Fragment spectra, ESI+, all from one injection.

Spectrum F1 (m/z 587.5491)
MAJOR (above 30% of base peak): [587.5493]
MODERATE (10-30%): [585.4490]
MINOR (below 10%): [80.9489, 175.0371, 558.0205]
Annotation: Likely inorganic or metal-containing ion. A better scan would help confirm this. RT = 664 s

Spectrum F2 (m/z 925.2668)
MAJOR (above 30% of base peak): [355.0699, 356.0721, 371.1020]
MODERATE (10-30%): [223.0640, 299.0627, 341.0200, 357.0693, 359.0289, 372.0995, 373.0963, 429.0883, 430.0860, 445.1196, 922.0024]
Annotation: Likely siloxane background ion. RT = 656 s

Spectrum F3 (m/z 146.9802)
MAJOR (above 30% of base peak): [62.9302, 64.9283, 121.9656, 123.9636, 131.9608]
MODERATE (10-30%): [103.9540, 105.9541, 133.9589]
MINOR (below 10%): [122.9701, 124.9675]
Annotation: Likely inorganic or metal-containing ion. RT = 687 s

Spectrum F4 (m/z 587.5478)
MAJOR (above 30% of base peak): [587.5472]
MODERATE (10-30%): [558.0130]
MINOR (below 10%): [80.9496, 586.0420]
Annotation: Composition C36H72N2NaO2+; not identified further. This ion alone may not settle the call. RT = 638 s

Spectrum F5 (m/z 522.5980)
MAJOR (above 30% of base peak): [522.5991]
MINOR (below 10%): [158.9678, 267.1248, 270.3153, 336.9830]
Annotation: Ion formula probably C36H76N+. RT = 715 s

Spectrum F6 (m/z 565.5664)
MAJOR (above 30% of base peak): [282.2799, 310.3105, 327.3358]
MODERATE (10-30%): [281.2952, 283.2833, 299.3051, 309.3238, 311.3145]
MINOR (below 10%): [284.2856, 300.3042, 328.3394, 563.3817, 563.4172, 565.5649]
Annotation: Fragments: 327.3358 C20H43N2O+, 310.3105 C20H40NO+, 282.2799 C18H36NO+. [M+H]+ of C36H72N2O2; probably N-[2-(hexadecanoylamino)ethyl]octadecanamide, CCCCCCCCCCCCCCCCCC(=O)NCCNC(=O)CCCCCCCCCCCCCCC or a near isomer. Class: Fatty Acyls. RT = 636 s.
Chance of each structure for C36H72N2O2 [M+H]+: N-[2-(hexadecanoylamino)ethyl]octadecanamide, CCCCCCCCCCCCCCCCCC(=O)NCCNC(=O)CCCCCCCCCCCCCCC, p=73%; not listed, p=27%

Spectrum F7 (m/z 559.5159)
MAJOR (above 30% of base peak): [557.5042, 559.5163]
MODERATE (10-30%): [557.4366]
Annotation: Likely inorganic or metal-containing ion. A better scan would help confirm this. RT = 672 s

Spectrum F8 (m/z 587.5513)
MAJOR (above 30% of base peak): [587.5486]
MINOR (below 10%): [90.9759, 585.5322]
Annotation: Likely inorganic or metal-containing ion. A better scan would help confirm this. RT = 718 s

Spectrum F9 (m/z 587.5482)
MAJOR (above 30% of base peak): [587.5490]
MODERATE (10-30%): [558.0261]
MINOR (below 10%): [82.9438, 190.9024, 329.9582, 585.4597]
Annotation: Composition C36H72N2NaO2+; not identified further. This ion alone may not settle the call. RT = 632 s

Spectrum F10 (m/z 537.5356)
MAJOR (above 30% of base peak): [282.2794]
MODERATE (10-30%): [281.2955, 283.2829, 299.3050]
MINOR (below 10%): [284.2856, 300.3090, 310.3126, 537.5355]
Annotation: Peaks explained: 299.3050 C18H39N2O+, 282.2794 C18H36NO+, 281.2955 C18H37N2+. Tentatively N-[2-(hexadecanoylamino)ethyl]hexadecanamide, CCCCCCCCCCCCCCCC(=O)NCCNC(=O)CCCCCCCCCCCCCCC or a related isomer (C34H68N2O2, [M+H]+). Class: Fatty Acyls. RT = 693 s.
Chance of each structure for C34H68N2O2 [M+H]+: N-[2-(hexadecanoylamino)ethyl]hexadecanamide, CCCCCCCCCCCCCCCC(=O)NCCNC(=O)CCCCCCCCCCCCCCC, p=68%; not listed, p=32%

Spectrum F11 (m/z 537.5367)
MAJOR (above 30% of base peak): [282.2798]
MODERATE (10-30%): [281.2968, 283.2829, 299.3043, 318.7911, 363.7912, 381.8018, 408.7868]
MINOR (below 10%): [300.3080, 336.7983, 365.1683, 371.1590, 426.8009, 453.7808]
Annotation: Tentatively N-[2-(hexadecanoylamino)ethyl]hexadecanamide, CCCCCCCCCCCCCCCC(=O)NCCNC(=O)CCCCCCCCCCCCCCC or a related isomer (C34H68N2O2, [M+H]+). Class: Fatty Acyls. RT = 638 s.
Chance of each structure for C34H68N2O2 [M+H]+: N-[2-(hexadecanoylamino)ethyl]hexadecanamide, CCCCCCCCCCCCCCCC(=O)NCCNC(=O)CCCCCCCCCCCCCCC, p=65%; not listed, p=35%

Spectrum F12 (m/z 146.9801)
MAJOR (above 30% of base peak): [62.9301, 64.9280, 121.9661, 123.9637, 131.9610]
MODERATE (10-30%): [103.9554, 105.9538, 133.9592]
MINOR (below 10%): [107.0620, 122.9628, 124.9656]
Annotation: Likely inorganic or metal-containing ion. RT = 718 s

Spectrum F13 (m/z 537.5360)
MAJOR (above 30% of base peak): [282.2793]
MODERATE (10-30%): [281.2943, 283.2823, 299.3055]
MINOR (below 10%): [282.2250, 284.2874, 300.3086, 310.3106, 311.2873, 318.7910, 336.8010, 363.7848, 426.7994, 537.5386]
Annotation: Tentatively N-[2-(hexadecanoylamino)ethyl]hexadecanamide, CCCCCCCCCCCCCCCC(=O)NCCNC(=O)CCCCCCCCCCCCCCC or a related isomer (C34H68N2O2, [M+H]+). Class: Fatty Acyls. RT = 692 s.
Chance of each structure for C34H68N2O2 [M+H]+: N-[2-(hexadecanoylamino)ethyl]hexadecanamide, CCCCCCCCCCCCCCCC(=O)NCCNC(=O)CCCCCCCCCCCCCCC, p=68%; not listed, p=32%

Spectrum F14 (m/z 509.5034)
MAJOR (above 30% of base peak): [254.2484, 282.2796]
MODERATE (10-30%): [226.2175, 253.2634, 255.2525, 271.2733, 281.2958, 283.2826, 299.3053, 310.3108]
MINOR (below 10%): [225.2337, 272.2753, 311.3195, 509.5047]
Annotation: Tentatively N-[2-(tetradecanoylamino)ethyl]hexadecanamide, CCCCCCCCCCCCCCCC(=O)NCCNC(=O)CCCCCCCCCCCCC or a related isomer (C32H64N2O2, [M+H]+). Class: Fatty Acyls. RT = 643 s.
Chance of each structure for C32H64N2O2 [M+H]+: N-[2-(tetradecanoylamino)ethyl]hexadecanamide, CCCCCCCCCCCCCCCC(=O)NCCNC(=O)CCCCCCCCCCCCC, p=50%; not listed, p=50%

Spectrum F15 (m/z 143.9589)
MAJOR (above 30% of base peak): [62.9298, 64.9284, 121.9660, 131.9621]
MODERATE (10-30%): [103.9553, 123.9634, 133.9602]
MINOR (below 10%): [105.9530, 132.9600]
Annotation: Likely inorganic or metal-containing ion. RT = 699 s

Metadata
Species: Acinonyx jubatus
Acquired on: maXis
Study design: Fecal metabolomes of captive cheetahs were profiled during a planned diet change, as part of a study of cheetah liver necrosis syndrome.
Treatment: diet transition phase 2
Extract: 50% methanol
Material: feces
Method: C18 UHPLC, maXis Q-TOF, positive mode
Dataset: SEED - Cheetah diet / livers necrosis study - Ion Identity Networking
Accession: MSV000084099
